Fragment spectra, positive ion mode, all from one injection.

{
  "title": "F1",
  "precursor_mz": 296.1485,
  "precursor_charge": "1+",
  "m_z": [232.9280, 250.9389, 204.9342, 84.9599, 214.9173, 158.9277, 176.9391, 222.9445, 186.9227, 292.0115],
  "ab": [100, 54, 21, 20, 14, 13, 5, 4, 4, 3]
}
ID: Tentative composition C15H22NO5+. This scan alone may not settle the call. Some main peaks are unassigned, so the spectrum may be mixed. Observed at 3.0 min.

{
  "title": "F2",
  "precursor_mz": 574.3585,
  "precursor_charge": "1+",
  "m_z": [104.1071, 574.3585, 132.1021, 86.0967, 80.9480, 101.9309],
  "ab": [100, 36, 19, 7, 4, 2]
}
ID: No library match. Ranked ion formulas (unconfirmed): C29H52NO10+, score 0.67. Under C29H52NO10+: peaks explained: 132.1021 C6H14NO2+, 104.1071 C5H14NO+, 86.0967 C5H12N+. Observed at 3.2 min.

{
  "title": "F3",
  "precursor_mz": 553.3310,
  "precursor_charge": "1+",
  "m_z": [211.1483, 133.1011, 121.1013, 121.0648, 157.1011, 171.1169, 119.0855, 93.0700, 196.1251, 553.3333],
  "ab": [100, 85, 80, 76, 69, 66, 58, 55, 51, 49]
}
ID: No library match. Ranked ion formulas (unconfirmed): C37H45O4+, score 0.68. If right, neutral C37H44O4, [M+H]+. Under C37H45O4+: fragments: 211.1483 C16H19+, 133.1011 C10H13+, 121.1013 C9H13+. Observed at 5.3 min.

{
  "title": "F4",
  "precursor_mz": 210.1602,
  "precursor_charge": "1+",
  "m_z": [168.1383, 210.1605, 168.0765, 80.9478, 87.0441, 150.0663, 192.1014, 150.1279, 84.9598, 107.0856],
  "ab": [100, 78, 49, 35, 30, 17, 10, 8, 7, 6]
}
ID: Composition C11H20N3O+; not identified further. This scan alone may not settle the call. Observed at 2.1 min.

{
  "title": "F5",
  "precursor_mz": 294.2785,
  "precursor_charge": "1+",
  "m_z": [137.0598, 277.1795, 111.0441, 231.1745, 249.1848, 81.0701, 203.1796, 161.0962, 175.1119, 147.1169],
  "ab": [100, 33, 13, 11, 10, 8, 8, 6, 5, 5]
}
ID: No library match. No formula scored well. By mass alone: 81.0701 C6H9+. Observed at 4.0 min.

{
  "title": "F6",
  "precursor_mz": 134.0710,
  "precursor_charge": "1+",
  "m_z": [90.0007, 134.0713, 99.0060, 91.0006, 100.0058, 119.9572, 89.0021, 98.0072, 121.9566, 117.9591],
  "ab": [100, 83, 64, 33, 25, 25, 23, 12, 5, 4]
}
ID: Tentative composition C7H8N3+. This spectrum alone may not be enough to confirm it. Some main peaks are unassigned, so the spectrum may be mixed. Observed at 6.9 min.

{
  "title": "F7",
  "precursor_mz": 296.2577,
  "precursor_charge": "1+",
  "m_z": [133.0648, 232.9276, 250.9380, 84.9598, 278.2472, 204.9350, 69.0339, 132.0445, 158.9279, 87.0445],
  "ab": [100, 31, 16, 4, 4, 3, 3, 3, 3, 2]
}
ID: Tentative composition C18H34NO2+. This scan alone may not settle the call. Observed at 3.8 min.

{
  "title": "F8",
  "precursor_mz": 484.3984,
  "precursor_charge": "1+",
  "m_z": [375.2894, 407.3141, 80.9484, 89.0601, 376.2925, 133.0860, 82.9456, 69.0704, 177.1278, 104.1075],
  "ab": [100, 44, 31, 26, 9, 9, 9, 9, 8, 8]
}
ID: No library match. No formula scored well. By mass alone: 133.0860 C6H13O3+, 89.0601 C4H9O2+, 69.0704 C5H9+. Commonly read as 89.0601 (polyethylene glycol unit), though other structures fit. Observed at 5.5 min.

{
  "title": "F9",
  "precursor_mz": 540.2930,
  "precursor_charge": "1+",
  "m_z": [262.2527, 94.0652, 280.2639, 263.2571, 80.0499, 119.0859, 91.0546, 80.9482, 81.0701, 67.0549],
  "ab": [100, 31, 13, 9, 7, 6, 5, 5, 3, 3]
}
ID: Assigned ions: 280.2639 C18H34NO+, 262.2527 C18H32N+, 119.0859 C9H11+, 94.0652 C6H8N+, 91.0546 C7H7+, 80.0499 C5H6N+. Tentative composition C24H47NO10P+. Observed at 3.5 min.

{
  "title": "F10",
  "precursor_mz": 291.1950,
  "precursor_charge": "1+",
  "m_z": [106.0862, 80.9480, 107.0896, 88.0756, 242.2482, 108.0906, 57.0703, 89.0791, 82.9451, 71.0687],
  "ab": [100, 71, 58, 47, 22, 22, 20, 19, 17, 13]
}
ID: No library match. No formula scored well. By mass alone: 88.0756 C4H10NO+, 57.0703 C4H9+. Observed at 3.6 min.

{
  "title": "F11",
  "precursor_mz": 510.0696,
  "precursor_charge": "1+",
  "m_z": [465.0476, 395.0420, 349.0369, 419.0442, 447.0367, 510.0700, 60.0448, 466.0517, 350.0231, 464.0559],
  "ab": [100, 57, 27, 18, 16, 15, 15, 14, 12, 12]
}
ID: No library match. No formula scored well. Losses from the precursor: CH3NO to 465.0476. By mass alone: 60.0448 C2H6NO+. Observed at 1.8 min.

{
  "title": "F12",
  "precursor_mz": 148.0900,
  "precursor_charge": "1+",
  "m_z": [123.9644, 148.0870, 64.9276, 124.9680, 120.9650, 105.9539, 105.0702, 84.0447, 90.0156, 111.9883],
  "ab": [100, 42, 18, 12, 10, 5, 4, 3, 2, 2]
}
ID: Likely inorganic or metal-containing ion. Observed at 6.3 min.

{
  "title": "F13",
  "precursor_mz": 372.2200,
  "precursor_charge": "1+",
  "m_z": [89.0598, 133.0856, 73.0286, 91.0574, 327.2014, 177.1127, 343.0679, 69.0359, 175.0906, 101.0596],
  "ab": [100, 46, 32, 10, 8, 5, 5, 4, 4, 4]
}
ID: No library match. Ranked ion formulas (unconfirmed): C19H34NO4S+, score 0.87. If right, neutral C19H33NO4S, [M+H]+. Under C19H34NO4S+: fragments: 91.0574 C4H11S+, 73.0286 C3H5O2+. Observed at 8.8 min.

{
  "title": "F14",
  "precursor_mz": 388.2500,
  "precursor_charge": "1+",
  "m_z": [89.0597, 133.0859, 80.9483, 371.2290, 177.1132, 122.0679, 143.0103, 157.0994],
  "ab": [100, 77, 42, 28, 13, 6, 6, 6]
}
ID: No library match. No formula scored well. By mass alone: 133.0859 C6H13O3+, 89.0597 C4H9O2+. Commonly read as 133.0859 (polyethylene glycol unit), 89.0597 (polyethylene glycol unit), though other structures fit. Observed at 6.0 min.

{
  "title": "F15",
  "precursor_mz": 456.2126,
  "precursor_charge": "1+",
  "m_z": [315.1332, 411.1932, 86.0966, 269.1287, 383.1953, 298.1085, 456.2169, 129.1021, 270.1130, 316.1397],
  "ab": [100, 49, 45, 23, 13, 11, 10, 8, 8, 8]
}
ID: Assigned ions: 411.1932 C23H27N2O5+, 383.1953 C22H27N2O4+, 315.1332 C17H19N2O4+, 298.1085 C17H16NO4+, 269.1287 C16H17N2O2+, 86.0966 C5H12N+. Tentatively Renieramide, CC(C)CC1NC(=O)C(N)Cc2ccc(O)c(c2)Oc2ccc(cc2)CC(C(=O)O)NC1=O or a related isomer (C24H29N3O6, [M+H]+). Class: Carboxylic acids and derivatives. Observed at 1.6 min.
Candidates for C24H29N3O6 [M+H]+, with the chance of each: Renieramide, CC(C)CC1NC(=O)C(N)Cc2ccc(O)c(c2)Oc2ccc(cc2)CC(C(=O)O)NC1=O: 0.50; something else: 0.50

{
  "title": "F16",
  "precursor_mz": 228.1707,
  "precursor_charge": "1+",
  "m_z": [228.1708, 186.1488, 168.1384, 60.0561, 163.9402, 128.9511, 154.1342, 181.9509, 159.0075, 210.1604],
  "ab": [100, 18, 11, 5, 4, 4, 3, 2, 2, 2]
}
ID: Ion C11H22N3O2+, likely [M+H]+ of C11H21N3O2; structure open. Observed at 1.8 min.

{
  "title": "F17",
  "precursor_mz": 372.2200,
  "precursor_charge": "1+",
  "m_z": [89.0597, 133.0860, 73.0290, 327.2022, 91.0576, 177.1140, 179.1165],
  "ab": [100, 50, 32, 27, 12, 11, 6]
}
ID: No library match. Ranked ion formulas (unconfirmed): C19H34NO4S+, score 0.59. If right, neutral C19H33NO4S, [M+H]+. Under C19H34NO4S+: peaks explained: 91.0576 C4H11S+, 73.0290 C3H5O2+. Observed at 9.4 min.

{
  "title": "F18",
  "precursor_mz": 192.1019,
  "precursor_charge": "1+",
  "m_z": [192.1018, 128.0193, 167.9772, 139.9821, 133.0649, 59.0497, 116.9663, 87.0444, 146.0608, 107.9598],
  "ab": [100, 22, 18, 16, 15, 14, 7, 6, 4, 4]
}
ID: Composition C11H14NO2+; not identified further. This scan alone may not settle the call. Observed at 1.8 min.

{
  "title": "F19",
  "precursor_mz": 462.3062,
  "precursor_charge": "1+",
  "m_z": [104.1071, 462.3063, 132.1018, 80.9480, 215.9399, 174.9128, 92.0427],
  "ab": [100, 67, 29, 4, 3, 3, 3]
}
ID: Tentative composition C23H44NO8+. This scan alone may not settle the call. Observed at 3.0 min.

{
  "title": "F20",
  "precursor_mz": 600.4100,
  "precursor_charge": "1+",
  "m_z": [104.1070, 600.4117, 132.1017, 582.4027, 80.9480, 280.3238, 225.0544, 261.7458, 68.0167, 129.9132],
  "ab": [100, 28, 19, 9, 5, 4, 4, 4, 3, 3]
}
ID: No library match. Ranked ion formulas (unconfirmed): C32H58NO9+, score 0.89. If right, neutral C32H57NO9, [M+H]+. Under C32H58NO9+: fragments: 132.1017 C6H14NO2+, 104.1070 C5H14NO+. Observed at 3.4 min.

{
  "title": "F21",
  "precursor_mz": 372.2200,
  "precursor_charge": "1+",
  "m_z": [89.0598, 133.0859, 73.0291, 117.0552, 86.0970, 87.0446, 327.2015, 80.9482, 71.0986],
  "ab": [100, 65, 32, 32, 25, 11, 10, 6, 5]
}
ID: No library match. Ranked ion formulas (unconfirmed): C19H34NO4S+, score 0.89. If right, neutral C19H33NO4S, [M+H]+. By mass alone: 133.0859 C6H13O3+, 89.0598 C4H9O2+, 73.0291 C3H5O2+. Commonly read as 133.0859 (polyethylene glycol unit), 89.0598 (polyethylene glycol unit), though other structures fit. Observed at 1.9 min.

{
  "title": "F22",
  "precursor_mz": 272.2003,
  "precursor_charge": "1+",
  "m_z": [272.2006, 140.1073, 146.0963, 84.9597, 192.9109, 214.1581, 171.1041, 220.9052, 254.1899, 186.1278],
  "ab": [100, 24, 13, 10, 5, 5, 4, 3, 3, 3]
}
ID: Ion C18H26NO+, likely [M+H]+ of C18H25NO; structure open. This scan alone may not settle the call. Observed at 2.5 min.

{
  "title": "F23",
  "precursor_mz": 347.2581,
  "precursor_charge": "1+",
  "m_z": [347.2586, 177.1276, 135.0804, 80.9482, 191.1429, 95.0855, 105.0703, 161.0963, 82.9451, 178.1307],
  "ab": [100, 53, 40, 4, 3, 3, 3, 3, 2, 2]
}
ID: Fragment formulas: 191.1429 C13H19O+, 177.1276 C12H17O+, 135.0804 C9H11O+, 95.0855 C7H11+. Ion C22H35O3+, likely [M+H]+ of C22H34O3; structure open. Observed at 5.3 min.
Candidates for C22H34O3 [M+H]+, with the chance of each: CCCC=Cc1oc(C=CCCCCCCCCC(=O)O)c(C)c1C (in silico): 0.17; something else: 0.83

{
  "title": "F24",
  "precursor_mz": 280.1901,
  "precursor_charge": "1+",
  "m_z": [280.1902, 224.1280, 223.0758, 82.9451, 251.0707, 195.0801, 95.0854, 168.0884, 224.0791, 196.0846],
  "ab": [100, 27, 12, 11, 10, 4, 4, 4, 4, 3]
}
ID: Composition C16H26NO3+; not identified further. This scan alone may not settle the call. Observed at 4.3 min.

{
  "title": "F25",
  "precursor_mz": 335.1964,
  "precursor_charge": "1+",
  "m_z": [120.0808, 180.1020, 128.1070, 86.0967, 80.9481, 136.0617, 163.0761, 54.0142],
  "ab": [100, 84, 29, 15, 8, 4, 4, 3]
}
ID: Fragments: 180.1020 C10H14NO2+, 120.0808 C8H10N+. Tentatively COC(=O)C(Cc1ccccc1)NC(=O)C(CC(C)C)NC(C)=O or a related isomer (C18H26N2O4, [M+H]+). Class: Carboxylic acids and derivatives. Observed at 3.0 min.
Candidates for C18H26N2O4 [M+H]+, with the chance of each: COC(=O)C(Cc1ccccc1)NC(=O)C(CC(C)C)NC(C)=O: 0.63; something else: 0.37

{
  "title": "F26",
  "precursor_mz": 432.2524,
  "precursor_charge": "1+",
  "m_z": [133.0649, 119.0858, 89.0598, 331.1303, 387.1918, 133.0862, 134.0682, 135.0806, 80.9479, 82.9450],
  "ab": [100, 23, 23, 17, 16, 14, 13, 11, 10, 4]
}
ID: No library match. Ranked ion formulas (unconfirmed): C20H38N3O5S+, score 0.13. By mass alone: 133.0862 C6H13O3+, 119.0858 C9H11+, 89.0598 C4H9O2+. Commonly read as 89.0598 (polyethylene glycol unit), though other structures fit. Observed at 3.8 min.

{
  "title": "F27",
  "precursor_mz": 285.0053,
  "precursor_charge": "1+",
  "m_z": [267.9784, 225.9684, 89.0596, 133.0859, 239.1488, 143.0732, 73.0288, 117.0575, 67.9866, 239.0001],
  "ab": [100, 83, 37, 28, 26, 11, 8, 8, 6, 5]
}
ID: Likely inorganic or metal-containing ion. Observed at 2.0 min.

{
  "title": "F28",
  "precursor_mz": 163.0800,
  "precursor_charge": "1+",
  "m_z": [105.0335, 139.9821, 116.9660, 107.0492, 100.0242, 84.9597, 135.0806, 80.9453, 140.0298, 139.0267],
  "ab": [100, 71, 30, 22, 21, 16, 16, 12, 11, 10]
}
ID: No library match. No formula scored well. Observed at 3.1 min.

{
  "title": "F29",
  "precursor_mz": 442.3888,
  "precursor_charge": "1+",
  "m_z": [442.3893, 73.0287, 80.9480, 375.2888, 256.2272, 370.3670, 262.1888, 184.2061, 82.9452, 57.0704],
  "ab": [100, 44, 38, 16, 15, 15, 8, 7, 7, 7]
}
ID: Tentative composition C26H52NO4+. This scan alone may not settle the call. Observed at 4.9 min.

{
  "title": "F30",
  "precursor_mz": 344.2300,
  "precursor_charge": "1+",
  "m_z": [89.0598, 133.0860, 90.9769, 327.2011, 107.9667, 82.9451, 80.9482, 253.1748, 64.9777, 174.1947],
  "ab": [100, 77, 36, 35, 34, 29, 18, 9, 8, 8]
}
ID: Fragments: 327.2011 C14H31O8+, 133.0860 C6H13O3+, 89.0598 C4H9O2+. Tentatively heptaethylene glycol, OCCOCCOCCOCCOCCOCCOCCO (C14H30O8, [M+NH4]+). Class: Organooxygen compounds. Observed at 7.5 min.
Candidates for C14H30O8 [M+NH4]+, with the chance of each: heptaethylene glycol, OCCOCCOCCOCCOCCOCCOCCO: 0.65; something else: 0.35

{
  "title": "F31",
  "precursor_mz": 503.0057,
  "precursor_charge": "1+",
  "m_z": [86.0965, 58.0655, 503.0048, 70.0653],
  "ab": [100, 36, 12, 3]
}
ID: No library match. No formula scored well. By mass alone: 86.0965 C5H12N+, 58.0655 C3H8N+. Commonly read as 86.0965 (leucine or isoleucine immonium), though other structures fit. Observed at 1.6 min.

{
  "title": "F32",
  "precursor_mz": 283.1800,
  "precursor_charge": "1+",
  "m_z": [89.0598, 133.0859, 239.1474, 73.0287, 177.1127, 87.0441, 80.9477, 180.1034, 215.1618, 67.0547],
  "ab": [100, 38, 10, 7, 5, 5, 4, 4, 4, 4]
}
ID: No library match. Ranked ion formulas (unconfirmed): C10H27N4O3S+, score 0.38. By mass alone: 133.0859 C6H13O3+, 89.0598 C4H9O2+, 73.0287 C3H5O2+. Commonly read as 133.0859 (polyethylene glycol unit), 89.0598 (polyethylene glycol unit), though other structures fit. Observed at 3.6 min.

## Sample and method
Source given for the study: environmental samples
Instrument: Q Exactive
Preparation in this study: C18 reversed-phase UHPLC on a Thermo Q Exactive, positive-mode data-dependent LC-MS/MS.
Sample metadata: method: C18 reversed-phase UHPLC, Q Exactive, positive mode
Study: EMP 500 Metabolomics
Keywords: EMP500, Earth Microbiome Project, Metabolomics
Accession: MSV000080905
